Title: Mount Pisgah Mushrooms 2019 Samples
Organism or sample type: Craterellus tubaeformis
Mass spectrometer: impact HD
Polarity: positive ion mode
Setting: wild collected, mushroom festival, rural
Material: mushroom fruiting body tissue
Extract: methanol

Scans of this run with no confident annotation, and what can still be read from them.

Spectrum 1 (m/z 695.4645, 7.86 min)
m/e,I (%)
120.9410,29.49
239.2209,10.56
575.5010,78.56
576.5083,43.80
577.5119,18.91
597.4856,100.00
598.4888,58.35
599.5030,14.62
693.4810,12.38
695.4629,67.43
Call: Probably PA 34:2, C37H69O8P, as [M+Na]+. Estimated probability 0.89.
Peak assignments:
575.5010: C35H68NaO4+ loss of C2HO4P
597.4856: C37H66NaO4+ loss of H3PO4
599.5030: C37H68NaO4+ loss of HO4P
695.4629: C37H69NaO8P+ precursor

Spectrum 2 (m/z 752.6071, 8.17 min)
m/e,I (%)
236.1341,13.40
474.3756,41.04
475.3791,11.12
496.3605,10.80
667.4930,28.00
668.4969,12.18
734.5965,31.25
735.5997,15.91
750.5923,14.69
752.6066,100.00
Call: Tentative composition C44H82NO8+. This spectrum alone may not be enough to confirm it.

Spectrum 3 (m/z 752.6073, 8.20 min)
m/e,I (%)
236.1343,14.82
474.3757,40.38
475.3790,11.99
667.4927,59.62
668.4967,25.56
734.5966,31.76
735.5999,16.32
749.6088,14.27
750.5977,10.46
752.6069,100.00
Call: Tentative composition C44H82NO8+. This spectrum alone may not be enough to confirm it.

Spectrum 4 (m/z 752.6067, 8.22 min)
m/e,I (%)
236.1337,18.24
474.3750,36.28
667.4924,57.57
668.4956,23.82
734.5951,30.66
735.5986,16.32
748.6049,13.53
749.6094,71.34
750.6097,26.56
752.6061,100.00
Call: Losses from the precursor: H2O to 734.5951.

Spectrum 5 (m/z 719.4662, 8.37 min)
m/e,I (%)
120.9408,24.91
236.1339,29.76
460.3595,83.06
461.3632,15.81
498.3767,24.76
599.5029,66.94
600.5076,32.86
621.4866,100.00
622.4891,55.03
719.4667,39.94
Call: Tentatively the lipid PA 36:4 (C39H69O8P, [M+Na]+).

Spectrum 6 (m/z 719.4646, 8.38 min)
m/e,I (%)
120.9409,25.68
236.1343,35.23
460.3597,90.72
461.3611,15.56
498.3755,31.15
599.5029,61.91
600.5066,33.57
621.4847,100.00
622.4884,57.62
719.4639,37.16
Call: Tentatively the lipid PA 36:4 (C39H69O8P, [M+Na]+).

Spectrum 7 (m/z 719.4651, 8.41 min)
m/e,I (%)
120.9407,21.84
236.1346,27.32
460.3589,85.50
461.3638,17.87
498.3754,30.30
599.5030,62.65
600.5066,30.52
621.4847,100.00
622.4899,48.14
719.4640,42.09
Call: Tentatively the lipid PA 36:4 (C39H69O8P, [M+Na]+). Estimated probability 0.54.
Peak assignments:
599.5030: C37H68NaO4+ loss of C2HO4P
621.4847: C39H66NaO4+ loss of H3PO4
719.4640: C39H69NaO8P+ precursor

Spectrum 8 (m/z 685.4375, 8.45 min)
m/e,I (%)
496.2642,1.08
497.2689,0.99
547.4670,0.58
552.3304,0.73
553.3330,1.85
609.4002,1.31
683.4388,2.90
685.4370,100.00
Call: Tentative composition C42H63NaO4P+. Another ion of the same compound would help confirm this.

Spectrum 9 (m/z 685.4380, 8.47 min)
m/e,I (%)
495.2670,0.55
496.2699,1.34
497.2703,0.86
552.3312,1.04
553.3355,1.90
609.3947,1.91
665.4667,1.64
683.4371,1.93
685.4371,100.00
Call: Tentative composition C42H63NaO4P+. Another ion of the same compound would help confirm this.

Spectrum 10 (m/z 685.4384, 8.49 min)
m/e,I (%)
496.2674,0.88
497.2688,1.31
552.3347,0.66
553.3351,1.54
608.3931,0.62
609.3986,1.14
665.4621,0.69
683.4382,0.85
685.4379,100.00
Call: Tentative composition C42H63NaO4P+. Another ion of the same compound would help confirm this.

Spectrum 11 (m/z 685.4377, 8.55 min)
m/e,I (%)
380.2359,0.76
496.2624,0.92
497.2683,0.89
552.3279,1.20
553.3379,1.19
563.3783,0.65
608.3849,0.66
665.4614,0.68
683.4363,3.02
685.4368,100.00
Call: Tentative composition C42H63NaO4P+. Another ion of the same compound would help confirm this.

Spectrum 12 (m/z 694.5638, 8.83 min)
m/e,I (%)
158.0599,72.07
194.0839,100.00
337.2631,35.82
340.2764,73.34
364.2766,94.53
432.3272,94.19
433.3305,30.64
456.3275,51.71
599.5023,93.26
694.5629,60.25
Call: Unknown.

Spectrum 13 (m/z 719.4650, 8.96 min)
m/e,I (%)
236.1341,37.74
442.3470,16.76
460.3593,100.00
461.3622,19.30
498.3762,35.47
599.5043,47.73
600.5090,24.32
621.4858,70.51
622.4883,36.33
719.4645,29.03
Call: Tentative composition C39H69NaO8P+. A better scan would help confirm this.

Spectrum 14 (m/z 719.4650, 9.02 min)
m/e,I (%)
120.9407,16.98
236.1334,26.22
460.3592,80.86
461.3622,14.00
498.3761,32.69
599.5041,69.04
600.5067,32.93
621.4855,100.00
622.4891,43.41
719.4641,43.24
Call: Tentatively the lipid PA 36:4 (C39H69O8P, [M+Na]+). Estimated probability 0.54.
Peak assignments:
599.5041: C37H68NaO4+ loss of C2HO4P
621.4855: C39H66NaO4+ loss of H3PO4
719.4641: C39H69NaO8P+ precursor

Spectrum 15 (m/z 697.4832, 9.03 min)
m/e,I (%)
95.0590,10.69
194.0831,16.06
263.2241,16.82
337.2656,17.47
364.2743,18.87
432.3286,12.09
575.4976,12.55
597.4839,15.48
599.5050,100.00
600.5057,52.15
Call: Probably PA 36:4, C39H69O8P, as [M+H]+. Estimated probability 0.81.
Peak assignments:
599.5050: C39H67O4+ loss of H3PO4

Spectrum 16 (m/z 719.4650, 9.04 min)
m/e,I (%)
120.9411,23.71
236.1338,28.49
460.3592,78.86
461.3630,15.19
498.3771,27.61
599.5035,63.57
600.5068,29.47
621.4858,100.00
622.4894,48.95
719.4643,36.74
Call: Tentatively the lipid PA 36:4 (C39H69O8P, [M+Na]+).

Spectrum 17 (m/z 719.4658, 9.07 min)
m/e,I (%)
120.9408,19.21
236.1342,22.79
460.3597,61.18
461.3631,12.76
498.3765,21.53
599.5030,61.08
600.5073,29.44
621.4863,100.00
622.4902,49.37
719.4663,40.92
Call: Tentatively the lipid PA 36:4 (C39H69O8P, [M+Na]+). Estimated probability 0.54.
Peak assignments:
599.5030: C37H68NaO4+ loss of C2HO4P
621.4863: C39H66NaO4+ loss of H3PO4
719.4663: C39H69NaO8P+ precursor

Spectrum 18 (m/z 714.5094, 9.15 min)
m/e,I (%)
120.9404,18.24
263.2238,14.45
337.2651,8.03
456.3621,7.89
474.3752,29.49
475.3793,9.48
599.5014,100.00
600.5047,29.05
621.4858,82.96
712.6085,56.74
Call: Tentative composition C39H73NO8P+. A better scan would help confirm this. Estimated probability 0.76.
Peak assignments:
263.2238: C17H29NO+•
456.3621: C26H51NO3P+
621.4858: C34H70O7P+ loss of C5H3NO

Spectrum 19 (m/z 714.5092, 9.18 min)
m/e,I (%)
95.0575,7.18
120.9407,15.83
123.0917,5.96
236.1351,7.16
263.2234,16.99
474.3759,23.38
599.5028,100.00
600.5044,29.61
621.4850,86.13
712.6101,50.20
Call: Tentative composition C39H73NO8P+. A better scan would help confirm this. Estimated probability 0.76.
Peak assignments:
263.2234: C17H29NO+•
621.4850: C34H70O7P+ loss of C5H3NO

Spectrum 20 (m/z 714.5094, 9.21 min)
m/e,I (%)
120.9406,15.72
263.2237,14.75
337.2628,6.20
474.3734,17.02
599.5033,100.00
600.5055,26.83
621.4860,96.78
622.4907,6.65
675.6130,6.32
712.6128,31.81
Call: Tentative composition C39H73NO8P+. A better scan would help confirm this. Estimated probability 0.76.
Peak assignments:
263.2237: C17H29NO+•
621.4860: C34H70O7P+ loss of C5H3NO

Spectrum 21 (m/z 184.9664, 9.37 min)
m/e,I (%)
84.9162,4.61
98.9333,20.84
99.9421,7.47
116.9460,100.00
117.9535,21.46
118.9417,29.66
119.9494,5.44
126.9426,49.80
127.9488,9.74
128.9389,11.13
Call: Likely inorganic or metal-containing ion. Estimated probability 0.80.

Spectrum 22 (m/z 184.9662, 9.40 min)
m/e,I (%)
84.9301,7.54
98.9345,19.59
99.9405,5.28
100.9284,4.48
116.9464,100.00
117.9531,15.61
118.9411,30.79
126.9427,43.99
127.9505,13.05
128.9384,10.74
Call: Likely inorganic or metal-containing ion. Estimated probability 0.80.

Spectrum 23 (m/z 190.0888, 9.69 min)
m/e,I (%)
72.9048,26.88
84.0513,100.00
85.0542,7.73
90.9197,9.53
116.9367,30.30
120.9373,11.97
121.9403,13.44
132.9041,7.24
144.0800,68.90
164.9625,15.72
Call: Unassigned.
